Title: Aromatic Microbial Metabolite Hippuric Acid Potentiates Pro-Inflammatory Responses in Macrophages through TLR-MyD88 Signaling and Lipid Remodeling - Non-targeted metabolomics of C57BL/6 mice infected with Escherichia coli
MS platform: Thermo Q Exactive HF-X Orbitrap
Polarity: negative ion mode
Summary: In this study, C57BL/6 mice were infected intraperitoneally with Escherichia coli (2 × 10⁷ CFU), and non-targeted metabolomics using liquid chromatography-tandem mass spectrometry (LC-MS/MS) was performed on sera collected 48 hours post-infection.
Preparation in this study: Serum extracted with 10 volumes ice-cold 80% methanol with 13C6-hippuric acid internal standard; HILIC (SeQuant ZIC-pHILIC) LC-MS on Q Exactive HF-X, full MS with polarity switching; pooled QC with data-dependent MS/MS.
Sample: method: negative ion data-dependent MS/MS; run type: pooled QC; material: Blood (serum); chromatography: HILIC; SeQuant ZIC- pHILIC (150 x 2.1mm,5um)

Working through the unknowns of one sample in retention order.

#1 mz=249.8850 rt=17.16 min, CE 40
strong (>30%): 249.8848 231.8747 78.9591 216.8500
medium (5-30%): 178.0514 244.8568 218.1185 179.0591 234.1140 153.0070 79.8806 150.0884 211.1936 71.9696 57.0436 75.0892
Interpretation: Likely inorganic or metal-containing ion. (p = 0.80) The spectrum may be mixed.

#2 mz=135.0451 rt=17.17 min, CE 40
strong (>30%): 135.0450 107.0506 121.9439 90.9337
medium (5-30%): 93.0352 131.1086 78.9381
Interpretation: Tentatively Phenylacetic acid, O=C(O)Cc1ccccc1 (C8H8O2, [M-H]-). The spectrum may be mixed.

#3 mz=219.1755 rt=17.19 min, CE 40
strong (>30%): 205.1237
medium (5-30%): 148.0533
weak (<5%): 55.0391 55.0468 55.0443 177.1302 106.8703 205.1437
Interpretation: Ion formula probably C15H23O-. Some main peaks are unassigned, so the spectrum may be mixed.

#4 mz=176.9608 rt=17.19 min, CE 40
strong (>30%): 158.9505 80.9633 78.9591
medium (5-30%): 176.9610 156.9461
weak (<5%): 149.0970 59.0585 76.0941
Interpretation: Likely inorganic or metal-containing ion. (p = 0.80)

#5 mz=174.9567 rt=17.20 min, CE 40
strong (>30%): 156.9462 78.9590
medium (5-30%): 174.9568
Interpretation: [M-H]- of CH6O6P2, probably Medronic acid, O=P(O)(O)CP(=O)(O)O. Likely class: Organic phosphonic acids and derivatives. (p = 0.81).
Possible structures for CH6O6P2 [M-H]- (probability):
- Medronic acid, O=P(O)(O)CP(=O)(O)O 0.81
- not listed 0.19
Annotated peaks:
- 78.9590: O3P- metaphosphate
- 156.9462: CH3O5P2- (H2O lost)
- 174.9568: CH5O6P2- precursor

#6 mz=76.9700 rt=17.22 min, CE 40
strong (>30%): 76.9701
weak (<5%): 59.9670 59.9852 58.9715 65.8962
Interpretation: Likely inorganic or metal-containing ion. (p = 0.80)

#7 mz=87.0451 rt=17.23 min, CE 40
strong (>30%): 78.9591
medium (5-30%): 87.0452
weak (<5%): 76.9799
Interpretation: Ion formula probably C4H7O2-. Some main peaks are unassigned, so the spectrum may be mixed.

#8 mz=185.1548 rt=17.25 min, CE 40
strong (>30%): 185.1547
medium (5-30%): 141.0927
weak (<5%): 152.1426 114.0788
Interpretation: Ion C11H21O2-, likely [M-H]- of C11H22O2; structure open. (p = 0.80).
Annotated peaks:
- 141.0927: C8H13O2- (C3H8 lost)
- 185.1547: C11H21O2- precursor

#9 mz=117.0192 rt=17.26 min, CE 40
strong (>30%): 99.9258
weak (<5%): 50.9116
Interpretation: The ion is C4H5O4-. This scan alone may not settle the call. The spectrum may be mixed.

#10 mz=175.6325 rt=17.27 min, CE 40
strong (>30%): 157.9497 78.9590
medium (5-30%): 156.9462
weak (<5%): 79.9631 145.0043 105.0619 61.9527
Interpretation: Likely inorganic or metal-containing ion. (p = 0.80) The spectrum may be mixed.

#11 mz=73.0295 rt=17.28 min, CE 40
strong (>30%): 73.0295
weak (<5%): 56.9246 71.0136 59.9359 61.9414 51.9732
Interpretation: Ion C3H5O2-, likely [M-H]- of C3H6O2; structure open.

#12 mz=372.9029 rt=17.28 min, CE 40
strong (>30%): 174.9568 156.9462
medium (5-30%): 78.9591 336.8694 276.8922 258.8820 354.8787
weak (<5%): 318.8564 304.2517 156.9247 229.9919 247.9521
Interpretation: Likely inorganic or metal-containing ion. (p = 0.80)

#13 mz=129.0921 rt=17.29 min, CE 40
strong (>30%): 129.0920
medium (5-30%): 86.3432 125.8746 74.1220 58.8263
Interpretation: Ion formula probably C7H13O2-. This scan alone may not settle the call.

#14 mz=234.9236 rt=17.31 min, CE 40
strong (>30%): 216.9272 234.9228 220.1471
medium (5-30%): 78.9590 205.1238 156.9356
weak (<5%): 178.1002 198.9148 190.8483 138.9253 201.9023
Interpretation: Likely inorganic or metal-containing ion. (p = 0.80) The spectrum may be mixed.

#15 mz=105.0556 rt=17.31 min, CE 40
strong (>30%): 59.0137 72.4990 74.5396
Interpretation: Ion formula probably C4H9O3-. This ion alone may not settle the call. Some main peaks are unassigned, so the spectrum may be mixed.
